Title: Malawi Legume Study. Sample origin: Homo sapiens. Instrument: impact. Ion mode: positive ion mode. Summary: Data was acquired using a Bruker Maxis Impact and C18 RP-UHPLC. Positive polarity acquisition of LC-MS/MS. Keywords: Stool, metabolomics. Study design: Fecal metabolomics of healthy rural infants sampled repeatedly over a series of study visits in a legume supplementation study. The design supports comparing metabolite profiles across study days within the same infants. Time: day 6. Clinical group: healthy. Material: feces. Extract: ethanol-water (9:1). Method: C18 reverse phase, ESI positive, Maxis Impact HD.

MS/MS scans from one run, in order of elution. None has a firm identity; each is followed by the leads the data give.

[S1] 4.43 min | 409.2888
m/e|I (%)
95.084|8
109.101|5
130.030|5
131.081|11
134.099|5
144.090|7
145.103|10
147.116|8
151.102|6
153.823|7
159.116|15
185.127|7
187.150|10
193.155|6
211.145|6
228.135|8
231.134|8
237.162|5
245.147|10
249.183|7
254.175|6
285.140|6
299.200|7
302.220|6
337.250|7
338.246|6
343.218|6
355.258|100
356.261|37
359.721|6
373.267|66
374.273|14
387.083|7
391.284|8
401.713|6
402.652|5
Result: Mass differences fit 2 H2O to 373.267, 3 H2O to 355.258. No confident formula. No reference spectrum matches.

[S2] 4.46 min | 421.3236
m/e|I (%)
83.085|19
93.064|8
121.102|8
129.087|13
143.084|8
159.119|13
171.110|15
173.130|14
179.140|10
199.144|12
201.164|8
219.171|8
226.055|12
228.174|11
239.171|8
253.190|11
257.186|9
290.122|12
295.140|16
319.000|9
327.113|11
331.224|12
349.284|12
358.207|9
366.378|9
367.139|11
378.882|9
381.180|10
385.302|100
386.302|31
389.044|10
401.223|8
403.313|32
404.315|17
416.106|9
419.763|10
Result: Mass differences fit H2O to 403.313, 2 H2O to 385.302. Small ions: 121.102 C9H13+, 83.085 C6H11+. No confident formula. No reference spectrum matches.

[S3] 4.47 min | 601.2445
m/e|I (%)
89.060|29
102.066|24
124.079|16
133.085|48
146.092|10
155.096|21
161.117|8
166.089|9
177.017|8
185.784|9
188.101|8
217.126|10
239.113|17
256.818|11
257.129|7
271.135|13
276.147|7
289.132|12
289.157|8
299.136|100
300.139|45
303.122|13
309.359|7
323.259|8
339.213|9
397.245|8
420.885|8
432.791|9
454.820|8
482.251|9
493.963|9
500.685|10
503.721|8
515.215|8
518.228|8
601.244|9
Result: Small ions: 146.092 C5H12N3O2+, 89.060 C4H9O2+. Often a marker: 89.060 (polyethylene glycol unit); isomers are possible. No confident formula. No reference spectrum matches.

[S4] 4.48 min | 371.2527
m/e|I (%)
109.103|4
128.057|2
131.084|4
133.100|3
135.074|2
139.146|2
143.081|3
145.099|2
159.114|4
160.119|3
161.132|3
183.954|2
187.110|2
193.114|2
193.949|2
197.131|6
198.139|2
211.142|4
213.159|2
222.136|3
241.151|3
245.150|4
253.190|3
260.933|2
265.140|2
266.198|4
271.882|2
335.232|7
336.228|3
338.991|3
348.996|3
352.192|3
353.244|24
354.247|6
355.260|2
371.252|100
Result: Tentative composition C19H35N2O5+. This scan alone may not settle the call. Confidence 0.75.
Fragment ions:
  131.084: C10H11+
  143.081: C6H11N2O2+
  161.132: C12H17+
  197.131: C15H17+
  213.159: C11H21N2O2+
  245.150: C11H21N2O4+
  253.190: C14H25N2O2+
  266.198: C12H28NO5+
  335.232: C19H31N2O3+
  353.244: C19H33N2O4+
  371.252: C19H35N2O5+ (precursor)

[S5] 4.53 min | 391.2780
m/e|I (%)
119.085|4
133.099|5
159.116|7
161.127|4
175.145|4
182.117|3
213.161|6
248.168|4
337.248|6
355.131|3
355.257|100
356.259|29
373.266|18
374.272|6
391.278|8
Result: Mass differences fit H2O to 373.266, 2 H2O to 355.257. Ranked ion formulas (unconfirmed): C19H39N2O6+ (49% of fragment height). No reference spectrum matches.

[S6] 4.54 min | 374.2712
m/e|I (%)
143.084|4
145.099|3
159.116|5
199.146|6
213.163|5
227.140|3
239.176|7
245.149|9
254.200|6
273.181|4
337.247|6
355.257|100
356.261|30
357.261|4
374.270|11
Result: Tentative composition C23H36NO3+. This scan alone may not settle the call. Much of the strong signal is not assigned to this ion.

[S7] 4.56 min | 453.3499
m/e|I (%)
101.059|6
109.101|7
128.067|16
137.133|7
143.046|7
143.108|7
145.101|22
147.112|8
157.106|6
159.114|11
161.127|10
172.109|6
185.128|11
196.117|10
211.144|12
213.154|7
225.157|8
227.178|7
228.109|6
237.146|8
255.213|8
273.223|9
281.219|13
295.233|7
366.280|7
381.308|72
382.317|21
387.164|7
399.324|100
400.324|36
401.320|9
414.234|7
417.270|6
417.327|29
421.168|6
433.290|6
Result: Mass differences fit 2 H2O to 417.327. Small ions: 147.112 C6H15N2O2+, 145.101 C11H13+, 143.108 C8H15O2+, 137.133 C10H17+, 109.101 C8H13+. No confident formula. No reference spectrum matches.

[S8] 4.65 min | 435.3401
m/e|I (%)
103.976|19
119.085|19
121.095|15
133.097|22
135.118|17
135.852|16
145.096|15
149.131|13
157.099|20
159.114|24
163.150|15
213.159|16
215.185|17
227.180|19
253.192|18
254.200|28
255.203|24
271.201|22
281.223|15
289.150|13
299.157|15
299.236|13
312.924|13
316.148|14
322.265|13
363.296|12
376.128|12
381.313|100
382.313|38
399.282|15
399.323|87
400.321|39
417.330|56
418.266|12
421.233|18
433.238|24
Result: Mass differences fit H2O to 417.330. Small ions: 145.096 C6H13N2O2+, 133.097 C5H13N2O2+, 119.085 C9H11+. Ranked ion formulas (unconfirmed): C22H47N2O6+ (46% of fragment height). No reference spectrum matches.

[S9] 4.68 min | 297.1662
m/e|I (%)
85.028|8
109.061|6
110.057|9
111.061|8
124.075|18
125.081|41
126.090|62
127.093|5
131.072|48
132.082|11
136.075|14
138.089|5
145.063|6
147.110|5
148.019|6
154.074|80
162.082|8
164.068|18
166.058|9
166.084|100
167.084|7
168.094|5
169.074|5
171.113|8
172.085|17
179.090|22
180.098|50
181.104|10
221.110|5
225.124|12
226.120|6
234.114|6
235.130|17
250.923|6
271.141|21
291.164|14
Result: Small ions: 132.082 C9H10N+, 85.028 C4H5O2+. No confident formula. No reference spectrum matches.

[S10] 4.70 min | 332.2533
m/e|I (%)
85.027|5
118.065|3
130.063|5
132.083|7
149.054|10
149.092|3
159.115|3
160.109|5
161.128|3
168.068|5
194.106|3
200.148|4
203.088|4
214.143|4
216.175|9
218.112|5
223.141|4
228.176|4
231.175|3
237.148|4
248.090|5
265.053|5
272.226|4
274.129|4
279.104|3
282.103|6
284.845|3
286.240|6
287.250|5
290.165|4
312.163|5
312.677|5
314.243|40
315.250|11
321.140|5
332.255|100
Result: Mass differences fit H2O to 314.243. Small ions: 118.065 C8H8N+. Ranked ion formulas (unconfirmed): C16H34N3O4+ (47% of fragment height). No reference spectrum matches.

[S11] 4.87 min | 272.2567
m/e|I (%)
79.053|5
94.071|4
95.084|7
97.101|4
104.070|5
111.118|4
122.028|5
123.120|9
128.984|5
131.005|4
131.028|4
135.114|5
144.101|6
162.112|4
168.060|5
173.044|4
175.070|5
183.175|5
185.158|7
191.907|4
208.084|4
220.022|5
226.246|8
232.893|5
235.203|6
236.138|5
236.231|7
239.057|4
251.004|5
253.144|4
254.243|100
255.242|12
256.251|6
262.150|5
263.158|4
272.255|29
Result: Composition C16H34NO2+; not identified further. This scan alone may not settle the call.

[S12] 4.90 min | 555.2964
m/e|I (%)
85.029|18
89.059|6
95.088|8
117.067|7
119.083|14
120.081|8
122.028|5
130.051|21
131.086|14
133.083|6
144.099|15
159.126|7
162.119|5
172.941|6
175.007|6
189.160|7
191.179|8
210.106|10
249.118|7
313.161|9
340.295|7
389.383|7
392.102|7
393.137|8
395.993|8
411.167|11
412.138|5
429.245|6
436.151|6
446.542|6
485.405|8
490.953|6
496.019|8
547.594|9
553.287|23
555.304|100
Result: Small ions: 131.086 C10H11+, 120.081 C8H10N+, 89.059 C4H9O2+, 85.029 C4H5O2+. Often a marker: 120.081 (phenylalanine immonium), 89.059 (polyethylene glycol unit); isomers are possible. No confident formula. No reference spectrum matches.

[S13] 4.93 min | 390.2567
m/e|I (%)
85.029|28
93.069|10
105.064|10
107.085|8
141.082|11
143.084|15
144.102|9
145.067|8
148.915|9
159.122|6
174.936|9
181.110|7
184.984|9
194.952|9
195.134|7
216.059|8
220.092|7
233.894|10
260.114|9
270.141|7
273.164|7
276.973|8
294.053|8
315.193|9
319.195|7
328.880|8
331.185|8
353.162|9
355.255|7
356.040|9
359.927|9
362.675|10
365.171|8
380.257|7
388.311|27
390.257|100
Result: Mass differences fit C3H9N to 331.185. Small ions: 107.085 C8H11+, 85.029 C4H5O2+. No confident formula. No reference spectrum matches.

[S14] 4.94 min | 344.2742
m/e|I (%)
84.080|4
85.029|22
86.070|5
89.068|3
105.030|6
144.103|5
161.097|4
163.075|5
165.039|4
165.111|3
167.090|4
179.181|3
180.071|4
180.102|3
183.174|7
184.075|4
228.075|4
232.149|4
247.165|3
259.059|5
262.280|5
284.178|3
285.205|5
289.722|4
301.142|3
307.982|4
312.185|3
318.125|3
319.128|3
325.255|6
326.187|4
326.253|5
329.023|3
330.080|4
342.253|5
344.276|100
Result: Small ions: 86.070 C3H8N3+, 85.029 C4H5O2+, 84.080 C5H10N+. Often a marker: 84.080 (lysine or pipecolate immonium); isomers are possible. No confident formula. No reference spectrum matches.

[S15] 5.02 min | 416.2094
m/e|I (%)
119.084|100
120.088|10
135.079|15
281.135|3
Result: Tentative composition C23H30NO6+. This scan alone may not settle the call.

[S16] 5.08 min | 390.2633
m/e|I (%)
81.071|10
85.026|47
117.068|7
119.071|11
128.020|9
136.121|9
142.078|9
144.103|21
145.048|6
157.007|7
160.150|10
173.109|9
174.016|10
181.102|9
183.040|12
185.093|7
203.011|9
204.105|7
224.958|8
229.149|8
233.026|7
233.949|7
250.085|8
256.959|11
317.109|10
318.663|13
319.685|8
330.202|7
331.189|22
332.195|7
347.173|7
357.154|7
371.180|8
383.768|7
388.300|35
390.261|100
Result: Tentative composition C23H36NO4+.
